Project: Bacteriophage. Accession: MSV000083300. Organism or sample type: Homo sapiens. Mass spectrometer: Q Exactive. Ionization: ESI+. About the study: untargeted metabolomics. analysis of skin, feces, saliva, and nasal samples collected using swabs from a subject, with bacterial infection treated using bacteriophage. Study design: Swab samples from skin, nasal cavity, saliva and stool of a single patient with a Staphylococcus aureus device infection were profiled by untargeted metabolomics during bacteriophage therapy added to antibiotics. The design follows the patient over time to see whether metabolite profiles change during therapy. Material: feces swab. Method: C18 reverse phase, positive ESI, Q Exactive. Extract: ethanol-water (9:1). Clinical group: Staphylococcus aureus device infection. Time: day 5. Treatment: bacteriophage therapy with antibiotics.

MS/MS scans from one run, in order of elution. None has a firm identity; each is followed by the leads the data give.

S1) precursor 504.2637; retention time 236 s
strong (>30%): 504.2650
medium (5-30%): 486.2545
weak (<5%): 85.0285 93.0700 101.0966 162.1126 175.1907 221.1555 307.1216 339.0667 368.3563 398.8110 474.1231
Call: Losses from the precursor: H2O to 486.2545. Fragments with one fitting formula: 162.1126 C7H16NO3+, 101.0966 C6H13O+, 93.0700 C7H9+, 85.0285 C4H5O2+. Ranked ion formulas (unconfirmed): C24H42NO8S+ (score 0.22, explains 54%).

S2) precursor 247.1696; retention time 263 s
strong (>30%): 89.0235 105.0701 [C8H9+] 147.1171 [C11H15+] 187.1485 [C14H19+ (loss of C2H4O2)] 247.1698 [C16H23O2+ precursor]
medium (5-30%): 71.0132 [C3H3O2+] 81.0702 [C6H9+] 95.0857 [C7H11+] 101.0600 [C5H9O2+] 107.0857 [C8H11+] 119.0857 [C9H11+] 131.0859 [C10H11+] 133.1014 [C10H13+] 145.1014 [C11H13+] 159.1173 [C12H15+ (loss of C4H8O2)] 169.1016 [C13H13+ (loss of C3H10O2)] 211.1486 [C16H19+ (loss of 2 H2O)] 229.1593 [C16H21O+ (loss of H2O)]
Call: The ion is C16H23O2+. (p = 1.00)

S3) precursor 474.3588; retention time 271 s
strong (>30%): 100.0759 [C5H10NO+] 456.3499
medium (5-30%): 81.0703 [C6H9+] 105.0338 [C7H5O+] 107.0858 [C8H11+] 109.1015 [C8H13+] 118.0866 [C5H12NO2+] 135.1176 [C10H15+] 149.0231 [C8H5O3+] 149.0600 [C9H9O2+] 163.0757 [C10H11O2+] 165.0892 175.1487 [C13H19+] 200.1282 [C10H18NO3+] 241.1359 265.1042 299.1396 474.3538 [C29H48NO4+ precursor]
Call: Likely Val-UDCA, CC(C)C(NC(=O)CCC(C)C1CCC2C3C(O)CC4CC(O)CCC4(C)C3CCC12C)C(=O)O or a close isomer (C29H49NO5, [M+H-H2O]+). Likely class: Steroids and steroid derivatives. (p = 0.75)
